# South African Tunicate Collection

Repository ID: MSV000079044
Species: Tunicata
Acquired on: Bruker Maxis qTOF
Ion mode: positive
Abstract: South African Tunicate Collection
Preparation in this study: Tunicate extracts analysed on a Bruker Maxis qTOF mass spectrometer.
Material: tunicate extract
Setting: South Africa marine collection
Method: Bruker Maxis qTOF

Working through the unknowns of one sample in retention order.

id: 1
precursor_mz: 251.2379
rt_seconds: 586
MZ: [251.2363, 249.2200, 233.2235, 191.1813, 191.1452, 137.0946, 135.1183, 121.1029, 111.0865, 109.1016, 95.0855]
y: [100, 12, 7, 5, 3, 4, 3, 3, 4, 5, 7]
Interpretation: Ion formula probably C17H31O+.

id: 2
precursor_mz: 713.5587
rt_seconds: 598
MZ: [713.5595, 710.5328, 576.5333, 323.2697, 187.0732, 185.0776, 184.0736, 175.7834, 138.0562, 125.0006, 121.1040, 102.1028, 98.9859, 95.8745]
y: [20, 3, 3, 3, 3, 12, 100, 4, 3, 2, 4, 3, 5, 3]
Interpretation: Ion formula probably C40H78N2O6P+. Class: Sphingolipids. Estimated probability 0.88.
Peaks:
- 184.0736 C5H15NO4P+
- 713.5595 C40H78N2O6P+ (precursor)

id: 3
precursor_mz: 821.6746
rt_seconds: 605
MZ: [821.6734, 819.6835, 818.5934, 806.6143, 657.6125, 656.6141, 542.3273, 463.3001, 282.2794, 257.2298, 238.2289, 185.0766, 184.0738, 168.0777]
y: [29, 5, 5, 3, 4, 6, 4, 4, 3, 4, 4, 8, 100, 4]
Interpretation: Ion formula probably C45H94N2O8P+. Estimated probability 0.62.
Peaks:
- 168.0777 C5H15NO3P+
- 184.0738 C5H15NO4P+
- 656.6141 C40H83NO3P+ (loss of C5H11NO5)
- 821.6734 C45H94N2O8P+ (precursor)

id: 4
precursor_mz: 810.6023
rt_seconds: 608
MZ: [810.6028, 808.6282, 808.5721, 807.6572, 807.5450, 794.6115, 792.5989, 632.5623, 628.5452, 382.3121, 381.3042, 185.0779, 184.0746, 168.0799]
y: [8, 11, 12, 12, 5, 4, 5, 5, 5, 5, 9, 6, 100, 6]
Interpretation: Likely the lipid PC 38:4 (C46H84NO8P, [M+H]+). Estimated probability 0.79.
Peaks:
- 382.3121 C26H40NO+
- 632.5623 C40H74NO4+ (loss of C6H11O4P)
- 810.6028 C46H85NO8P+ (precursor)

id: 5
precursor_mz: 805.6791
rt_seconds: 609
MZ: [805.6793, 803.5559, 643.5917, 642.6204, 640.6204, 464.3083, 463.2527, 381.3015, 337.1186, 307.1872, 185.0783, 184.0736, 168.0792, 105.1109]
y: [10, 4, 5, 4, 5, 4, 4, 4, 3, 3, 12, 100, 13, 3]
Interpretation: Likely formula C45H93N2O7P ([M+H]+, ion C45H94N2O7P+). Class: Glycerophospholipids. Estimated probability 0.77.
Peaks:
- 168.0792 C5H15NO3P+
- 184.0736 C5H15NO4P+
- 642.6204 C43H80NO2+ (loss of C2H14NO5P)
- 805.6793 C45H94N2O7P+ (precursor)

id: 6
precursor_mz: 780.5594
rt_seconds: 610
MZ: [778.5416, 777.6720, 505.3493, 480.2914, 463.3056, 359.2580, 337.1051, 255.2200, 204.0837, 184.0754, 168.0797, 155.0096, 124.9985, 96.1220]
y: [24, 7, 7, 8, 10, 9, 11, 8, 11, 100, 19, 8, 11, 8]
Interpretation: Likely formula C44H78NO8P ([M+H]+, ion C44H79NO8P+). Class: Glycerophospholipids. Estimated probability 0.79.
Peaks:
- 155.0096 C3H8O5P+
- 184.0754 C12H10NO+
- 359.2580 C23H35O3+
- 480.2914 C26H43NO5P+

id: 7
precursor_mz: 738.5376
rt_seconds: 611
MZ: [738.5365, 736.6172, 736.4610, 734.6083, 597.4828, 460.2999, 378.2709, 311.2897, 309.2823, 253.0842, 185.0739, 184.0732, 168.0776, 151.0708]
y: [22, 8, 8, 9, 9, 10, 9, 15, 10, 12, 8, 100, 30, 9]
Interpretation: Tentatively the lipid PC O-34:5 (C42H76NO7P, [M+H]+). This scan alone may not settle the call. Estimated probability 0.67.
Peaks:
- 168.0776 C5H15NO3P+
- 184.0732 C5H15NO4P+
- 253.0842 C9H18O6P+
- 738.5365 C42H77NO7P+ (precursor)

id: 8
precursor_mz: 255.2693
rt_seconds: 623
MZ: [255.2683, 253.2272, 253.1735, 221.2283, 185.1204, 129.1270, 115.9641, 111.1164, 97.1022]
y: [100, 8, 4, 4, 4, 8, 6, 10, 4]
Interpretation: Ion formula C17H35O+; adduct and structure open. This scan alone may not settle the call. Estimated probability 0.95.
Structure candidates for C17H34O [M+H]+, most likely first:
- 9-heptadecanone, CCCCCCCCC(=O)CCCCCCCC 0.35
- none of these 0.65
Peaks:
- 97.1022 C7H13+ (loss of C10H22O)
- 111.1164 C8H15+ (loss of C9H20O)
- 129.1270 C8H17O+ (loss of C9H18)
- 221.2283 C16H29+ (loss of CH6O)
- 255.2683 C17H35O+ (precursor)
